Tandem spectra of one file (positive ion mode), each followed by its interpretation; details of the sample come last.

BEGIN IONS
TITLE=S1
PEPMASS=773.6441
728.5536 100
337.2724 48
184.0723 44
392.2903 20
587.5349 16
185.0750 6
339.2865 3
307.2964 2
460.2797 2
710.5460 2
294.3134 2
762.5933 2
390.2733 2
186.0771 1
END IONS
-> Best ion formula, uncertain: C44H90N2O6P+. A better scan would help confirm this. RT 7.4 min.

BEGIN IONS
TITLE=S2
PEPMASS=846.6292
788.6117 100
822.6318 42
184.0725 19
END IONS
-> Best ion formula, uncertain: C50H89NO7P+. A better scan would help confirm this. RT 7.6 min.

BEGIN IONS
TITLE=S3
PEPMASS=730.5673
641.5070 100 C41H70O3P+ loss of H11NO4
730.5701 73 C41H81NO7P+ (precursor)
339.2879 37 C21H39O3+
392.2888 16 C24H40O4+•
413.2658 13 C19H42O7P+
589.5489 10
677.5829 6
369.3509 4
677.5555 4
307.3042 3
712.5427 3
294.3119 3
367.3254 2
462.2913 2
END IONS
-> Best ion formula, uncertain: C41H81NO7P+. A better scan would help confirm this. RT 7.8 min.

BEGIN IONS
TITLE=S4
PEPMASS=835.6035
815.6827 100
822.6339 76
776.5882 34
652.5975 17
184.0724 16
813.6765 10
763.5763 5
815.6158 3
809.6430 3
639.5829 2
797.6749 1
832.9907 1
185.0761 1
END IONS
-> Best ion formula, uncertain: C48H85NO8P+. The selected precursor is its M+1 isotope peak. RT 7.9 min.

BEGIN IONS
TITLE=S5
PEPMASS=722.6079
369.3501 100 C27H45+
577.5144 31 C37H69O4+
722.6008 23 C47H80NO4+ (precursor)
669.5549 18 C47H73O2+ loss of 2 H2O + NH3
687.5649 11
313.2726 10 C19H37O3+
339.2878 9 C21H39O3+
612.5511 9 C44H70N+
301.2148 5 C20H29O2+
319.2252 2
587.4785 2
367.3333 2
161.1320 2
147.1167 2
END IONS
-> Probably CE 20:4;O2, C47H76O4, as [M+NH4]+. RT 8.0 min.

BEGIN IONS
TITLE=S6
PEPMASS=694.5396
149.0227 100 C8H5O3+
167.0333 15 C8H7O4+
391.2803 10
579.5258 9
191.0695 5 C11H11O3+
279.1592 5 C16H23O4+
209.0804 3
694.5322 3 C37H77NO8P+ (precursor)
121.0292 2
END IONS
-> Ion C37H77NO8P+, likely [M+NH4]+ of C37H73O8P; structure open. Likely class: Glycerophospholipids. RT 7.9 min.

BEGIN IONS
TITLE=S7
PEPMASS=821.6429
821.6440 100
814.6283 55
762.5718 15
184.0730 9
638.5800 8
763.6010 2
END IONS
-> Best ion formula, uncertain: C46H91N2NaO6P+. A better scan would help confirm this. RT 7.8 min.

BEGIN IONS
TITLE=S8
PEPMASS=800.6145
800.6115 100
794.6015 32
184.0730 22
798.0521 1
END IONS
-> The ion is C45H87NO8P+. A better scan would help confirm this. RT 7.4 min.

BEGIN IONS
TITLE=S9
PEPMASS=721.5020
721.5026 100 C44H70N2O4P+ (precursor)
663.4484 54 C42H64O4P+ loss of C2H6N2
708.5070 26
607.3877 23 C38H56O4P+
601.5145 20
551.3248 16 C34H48O4P+
495.2628 15 C30H40O4P+
580.5345 10
59.0628 10
636.5522 9
439.2010 4 C26H32O4P+
370.3528 4
369.3495 4 C27H45+
619.5238 3
END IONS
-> Best ion formula, uncertain: C44H70N2O4P+. This ion alone may not settle the call. RT 7.7 min.

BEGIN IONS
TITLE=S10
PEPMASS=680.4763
663.4509 100 C42H64O4P+ loss of NH3
607.3893 23 C38H56O4P+ loss of C4H11N
551.3265 16 C34H48O4P+
495.2645 13 C30H40O4P+
680.4767 9 C42H67NO4P+ (precursor)
439.2019 3
660.5531 2
339.2885 2
625.5139 2
643.5253 1
END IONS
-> [M+NH4]+ of C42H63O4P, probably Tris(2,4-di-tert-butylphenyl)phosphate, CC(C)(C)c1ccc(OP(=O)(Oc2ccc(C(C)(C)C)cc2C(C)(C)C)Oc2ccc(C(C)(C)C)cc2C(C)(C)C)c(C(C)(C)C)c1. RT 7.7 min.
Ranked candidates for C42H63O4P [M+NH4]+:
  Tris(2,4-di-tert-butylphenyl)phosphate, CC(C)(C)c1ccc(OP(=O)(Oc2ccc(C(C)(C)C)cc2C(C)(C)C)Oc2ccc(C(C)(C)C)cc2C(C)(C)C)c(C(C)(C)C)c1 73%
  tris(3,5-ditert-butylphenyl) phosphate, CC(C)(C)c1cc(OP(=O)(Oc2cc(C(C)(C)C)cc(C(C)(C)C)c2)Oc2cc(C(C)(C)C)cc(C(C)(C)C)c2)cc(C(C)(C)C)c1 4%
  not listed 23%

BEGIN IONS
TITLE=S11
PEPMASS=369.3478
369.3494 100 C27H45+ (precursor)
147.1155 27 C11H15+
161.1330 21
135.1155 14 C10H15+
133.1017 10 C10H13+
215.1798 7 C16H23+
163.1469 6 C12H19+
119.0839 6
287.2824 6
324.3354 5
257.2251 5 C19H29+
201.1673 5
259.2385 5
149.1319 5 C11H17+
END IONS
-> Best ion formula, uncertain: C27H45+. A better scan would help confirm this. RT 7.9 min.

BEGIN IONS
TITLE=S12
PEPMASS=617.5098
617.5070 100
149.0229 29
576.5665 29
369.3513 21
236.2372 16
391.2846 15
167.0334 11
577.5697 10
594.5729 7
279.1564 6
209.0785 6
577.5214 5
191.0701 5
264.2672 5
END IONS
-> The ion is C37H70NaO5+. This ion alone may not settle the call. RT 8.1 min.

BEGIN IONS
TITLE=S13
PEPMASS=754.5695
575.4991 100 C37H67O4+
754.5693 63 C43H81NO7P+ (precursor)
610.5356 29
313.2722 27 C19H37O3+
337.2719 24 C21H37O3+
363.2867 20 C23H39O3+
613.5510 10 C41H73O3+
392.2908 9 C20H43NO4P+
593.5104 4
339.2881 4
369.3485 3
311.2563 3
610.1770 2
263.2353 1
END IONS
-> Best ion formula, uncertain: C43H81NO7P+. Likely class: Glycerophospholipids. RT 7.6 min.

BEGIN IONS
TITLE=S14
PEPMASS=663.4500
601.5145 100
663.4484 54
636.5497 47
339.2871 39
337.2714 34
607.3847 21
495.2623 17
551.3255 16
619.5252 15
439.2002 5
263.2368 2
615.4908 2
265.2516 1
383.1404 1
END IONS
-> Ion C42H64O4P+, likely [M+H]+ of C42H63O4P; structure open. Much of the strong signal is not assigned to this ion. RT 7.7 min.

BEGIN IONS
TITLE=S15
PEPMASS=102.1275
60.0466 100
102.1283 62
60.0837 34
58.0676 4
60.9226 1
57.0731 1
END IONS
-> Best ion formula, uncertain: C6H16N+. Much of the strong signal is not assigned to this ion. RT 7.9 min.

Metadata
Source: Homo sapiens
Material: plasma
Dataset: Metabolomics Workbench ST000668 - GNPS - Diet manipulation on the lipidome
